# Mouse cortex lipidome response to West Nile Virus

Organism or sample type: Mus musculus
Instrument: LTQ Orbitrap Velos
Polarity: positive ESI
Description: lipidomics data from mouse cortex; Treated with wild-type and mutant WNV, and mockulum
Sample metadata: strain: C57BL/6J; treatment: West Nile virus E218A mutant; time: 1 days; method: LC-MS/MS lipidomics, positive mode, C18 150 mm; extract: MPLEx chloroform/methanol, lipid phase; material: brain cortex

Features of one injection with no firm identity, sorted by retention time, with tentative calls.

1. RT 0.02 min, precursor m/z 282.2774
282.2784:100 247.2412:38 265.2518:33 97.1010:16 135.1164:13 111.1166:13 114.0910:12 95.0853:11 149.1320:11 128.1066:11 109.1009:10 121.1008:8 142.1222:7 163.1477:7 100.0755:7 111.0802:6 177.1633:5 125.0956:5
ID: A weak lead: FA 18:1 amide, C18H35NO, [M+H]+. (p = 0.50).
Peaks:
  95.0853 C7H11+ loss of C11H25NO
  97.1010 C7H13+ loss of C11H23NO
  100.0755 C5H10NO+ loss of C13H26
  109.1009 C8H13+ loss of C10H23NO
  111.0802 C7H11O+ loss of C11H25N
  111.1166 C8H15+ loss of C10H21NO
  114.0910 C6H12NO+ loss of C12H24
  121.1008 C9H13+ loss of C9H23NO
  125.0956 C8H13O+ loss of C10H23N
  128.1066 C7H14NO+ loss of C11H22
  135.1164 C10H15+ loss of C8H21NO
  142.1222 C8H16NO+ loss of C10H20
  149.1320 C11H17+ loss of C7H19NO
  247.2412 C18H31+ loss of H2O + NH3
  265.2518 C18H33O+ loss of NH3
  282.2784 C18H36NO+ precursor

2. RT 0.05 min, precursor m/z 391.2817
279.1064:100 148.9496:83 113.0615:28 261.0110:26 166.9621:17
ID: Tentative composition C24H39O4+. This scan alone may not settle the call. Some main peaks are unassigned, so the spectrum may be mixed.

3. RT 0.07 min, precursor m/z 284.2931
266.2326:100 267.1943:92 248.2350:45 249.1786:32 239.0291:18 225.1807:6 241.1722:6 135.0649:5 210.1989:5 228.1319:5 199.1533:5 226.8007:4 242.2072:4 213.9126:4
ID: Tentative composition C18H38NO+.

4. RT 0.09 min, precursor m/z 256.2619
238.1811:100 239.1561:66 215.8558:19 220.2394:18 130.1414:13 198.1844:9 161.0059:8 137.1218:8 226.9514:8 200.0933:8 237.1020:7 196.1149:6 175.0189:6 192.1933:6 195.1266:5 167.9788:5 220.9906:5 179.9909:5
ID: Tentative composition C16H34NO+. This scan alone may not settle the call.

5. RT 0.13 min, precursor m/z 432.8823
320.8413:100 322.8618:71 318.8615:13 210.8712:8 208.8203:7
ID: Likely inorganic or metal-containing ion. (p = 0.80)

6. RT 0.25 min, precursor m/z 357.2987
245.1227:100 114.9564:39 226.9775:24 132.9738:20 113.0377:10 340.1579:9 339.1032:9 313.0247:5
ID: Ion formula C21H41O4+; adduct and structure open. This scan alone may not settle the call. Some main peaks are unassigned, so the spectrum may be mixed.

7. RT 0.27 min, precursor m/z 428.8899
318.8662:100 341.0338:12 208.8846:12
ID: Ion formula C9H16Cl6O4P+; adduct and structure open. This scan alone may not settle the call. Some main peaks are unassigned, so the spectrum may be mixed.

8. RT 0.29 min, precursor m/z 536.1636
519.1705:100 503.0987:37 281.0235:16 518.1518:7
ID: Likely siloxane background ion. This scan alone may not settle the call. (p = 0.93)
